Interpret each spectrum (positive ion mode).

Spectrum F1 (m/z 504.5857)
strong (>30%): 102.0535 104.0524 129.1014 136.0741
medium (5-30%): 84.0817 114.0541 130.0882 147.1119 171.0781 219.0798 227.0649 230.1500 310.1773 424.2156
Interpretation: No annotation. tR 3.0 min.

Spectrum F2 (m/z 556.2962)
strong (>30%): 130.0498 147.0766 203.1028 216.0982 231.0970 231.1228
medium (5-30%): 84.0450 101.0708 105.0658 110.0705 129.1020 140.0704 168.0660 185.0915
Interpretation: Fragments with one fitting formula: 168.0660 C8H10NO3+, 147.0766 C5H11N2O3+, 140.0704 C7H10NO2+, 130.0498 C5H8NO3+, 129.1020 C6H13N2O+, 105.0658 C3H9N2O2+, 101.0708 C4H9N2O+. tR 3.0 min.

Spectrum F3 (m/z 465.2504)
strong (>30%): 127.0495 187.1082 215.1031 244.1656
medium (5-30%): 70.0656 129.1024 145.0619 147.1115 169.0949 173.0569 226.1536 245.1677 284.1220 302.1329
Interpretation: Fragments with one fitting formula: 129.1024 C6H13N2O+, 127.0495 C5H7N2O2+, 70.0656 C4H8N+. tR 3.0 min.

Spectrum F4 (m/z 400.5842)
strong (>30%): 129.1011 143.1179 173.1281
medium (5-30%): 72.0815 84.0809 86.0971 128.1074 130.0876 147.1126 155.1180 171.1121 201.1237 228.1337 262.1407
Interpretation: Fragments with one fitting formula: 173.1281 C8H17N2O2+, 155.1180 C8H15N2O+, 147.1126 C6H15N2O2+, 143.1179 C7H15N2O+, 128.1074 C7H14NO+, 84.0809 C5H10N+. tR 3.0 min.

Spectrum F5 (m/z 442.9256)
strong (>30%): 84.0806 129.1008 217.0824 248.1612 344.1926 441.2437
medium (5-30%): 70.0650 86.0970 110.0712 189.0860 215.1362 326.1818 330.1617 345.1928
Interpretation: Fragments with one fitting formula: 110.0712 C5H8N3+, 86.0970 C5H12N+, 84.0806 C5H10N+, 70.0650 C4H8N+. tR 3.0 min.

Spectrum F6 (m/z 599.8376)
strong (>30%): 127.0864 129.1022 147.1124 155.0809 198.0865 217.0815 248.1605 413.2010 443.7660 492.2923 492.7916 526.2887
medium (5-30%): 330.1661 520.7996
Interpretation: Fragments with one fitting formula: 147.1124 C6H15N2O2+, 129.1022 C6H13N2O+, 127.0864 C6H11N2O+. tR 3.2 min.

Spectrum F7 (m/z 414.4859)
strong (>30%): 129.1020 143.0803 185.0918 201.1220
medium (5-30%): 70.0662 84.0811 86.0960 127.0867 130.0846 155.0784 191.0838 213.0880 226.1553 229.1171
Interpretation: Fragments with one fitting formula: 129.1020 C6H13N2O+, 127.0867 C6H11N2O+, 86.0960 C5H12N+, 84.0811 C5H10N+. tR 3.3 min.

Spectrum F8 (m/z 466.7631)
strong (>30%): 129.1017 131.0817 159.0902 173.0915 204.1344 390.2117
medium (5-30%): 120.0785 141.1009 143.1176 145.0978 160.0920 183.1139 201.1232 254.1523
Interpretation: Fragments with one fitting formula: 173.0915 C7H13N2O3+, 143.1176 C7H15N2O+, 131.0817 C5H11N2O2+. tR 3.3 min.

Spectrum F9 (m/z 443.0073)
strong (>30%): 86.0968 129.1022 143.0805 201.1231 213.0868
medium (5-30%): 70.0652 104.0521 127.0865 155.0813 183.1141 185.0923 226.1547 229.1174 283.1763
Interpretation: Fragments with one fitting formula: 155.0813 C7H11N2O2+, 129.1022 C6H13N2O+, 127.0865 C6H11N2O+, 86.0968 C5H12N+, 70.0652 C4H8N+. tR 3.5 min.

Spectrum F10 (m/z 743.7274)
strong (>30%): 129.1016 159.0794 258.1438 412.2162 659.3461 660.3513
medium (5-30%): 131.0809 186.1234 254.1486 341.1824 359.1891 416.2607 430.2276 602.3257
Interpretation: Fragments with one fitting formula: 131.0809 C5H11N2O2+. tR 3.7 min.

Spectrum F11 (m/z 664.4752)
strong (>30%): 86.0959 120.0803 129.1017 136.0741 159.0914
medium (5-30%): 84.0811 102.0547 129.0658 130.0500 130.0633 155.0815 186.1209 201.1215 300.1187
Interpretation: Fragments with one fitting formula: 159.0914 C10H11N2+, 155.0815 C7H11N2O2+, 130.0500 C5H8NO3+, 129.0658 C5H9N2O2+, 120.0803 C8H10N+, 102.0547 C4H8NO2+, 86.0959 C5H12N+, 84.0811 C5H10N+. tR 3.9 min.

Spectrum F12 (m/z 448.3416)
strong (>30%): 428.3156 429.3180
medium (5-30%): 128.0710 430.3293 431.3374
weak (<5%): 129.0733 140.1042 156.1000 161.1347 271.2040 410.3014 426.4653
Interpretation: The ion is C27H46NO4+. tR 4.3 min.

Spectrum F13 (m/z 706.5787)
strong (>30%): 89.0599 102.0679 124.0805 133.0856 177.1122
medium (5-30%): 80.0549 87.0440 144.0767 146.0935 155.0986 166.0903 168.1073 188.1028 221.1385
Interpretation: Fragments with one fitting formula: 89.0599 C4H9O2+, 87.0440 C4H7O2+. tR 4.9 min.

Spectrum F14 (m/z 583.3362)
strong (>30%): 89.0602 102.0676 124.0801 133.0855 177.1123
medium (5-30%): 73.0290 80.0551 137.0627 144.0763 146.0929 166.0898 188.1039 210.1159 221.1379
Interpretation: Fragments with one fitting formula: 89.0602 C4H9O2+, 73.0290 C3H5O2+. tR 5.0 min.

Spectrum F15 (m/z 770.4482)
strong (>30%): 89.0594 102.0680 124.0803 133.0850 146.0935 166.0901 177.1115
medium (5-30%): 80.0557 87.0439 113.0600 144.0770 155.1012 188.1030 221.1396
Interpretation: Fragments with one fitting formula: 113.0600 C6H9O2+, 89.0594 C4H9O2+, 87.0439 C4H7O2+. tR 5.0 min.

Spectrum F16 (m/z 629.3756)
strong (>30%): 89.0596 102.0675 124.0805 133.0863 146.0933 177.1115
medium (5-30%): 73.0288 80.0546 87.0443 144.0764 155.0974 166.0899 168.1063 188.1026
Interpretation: Ion formula probably C29H57O14+. This spectrum alone may not be enough to confirm it. (p = 0.68). tR 5.0 min.
Peaks: 73.0288 C3H5O2+; 87.0443 C4H7O2+; 89.0596 C4H9O2+

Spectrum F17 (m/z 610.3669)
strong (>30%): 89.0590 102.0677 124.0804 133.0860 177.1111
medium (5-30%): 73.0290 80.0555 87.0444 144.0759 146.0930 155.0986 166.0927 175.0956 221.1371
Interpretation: Fragments with one fitting formula: 87.0444 C4H7O2+. tR 5.0 min.

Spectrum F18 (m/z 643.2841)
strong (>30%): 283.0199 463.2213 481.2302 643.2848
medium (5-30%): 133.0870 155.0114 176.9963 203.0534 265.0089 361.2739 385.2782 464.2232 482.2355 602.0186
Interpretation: The ion is C29H49NaO12P+. tR 5.9 min.

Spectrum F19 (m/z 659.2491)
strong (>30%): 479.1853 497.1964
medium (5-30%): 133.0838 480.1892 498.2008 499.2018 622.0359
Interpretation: Mass differences fit C6H10O5 to 497.1964, C6H12O6 to 479.1853. tR 5.9 min.

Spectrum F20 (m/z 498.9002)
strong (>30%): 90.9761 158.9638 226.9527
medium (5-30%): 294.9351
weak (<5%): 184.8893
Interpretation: Probably not a sample metabolite as such: salt cluster ion, C7H3O10F6Na6+. (p = 0.96). tR 11.9 min.

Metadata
Species: Homo sapiens
Instrument: impact
Material: intestinal biopsy
Clinical group: inflammatory bowel disease
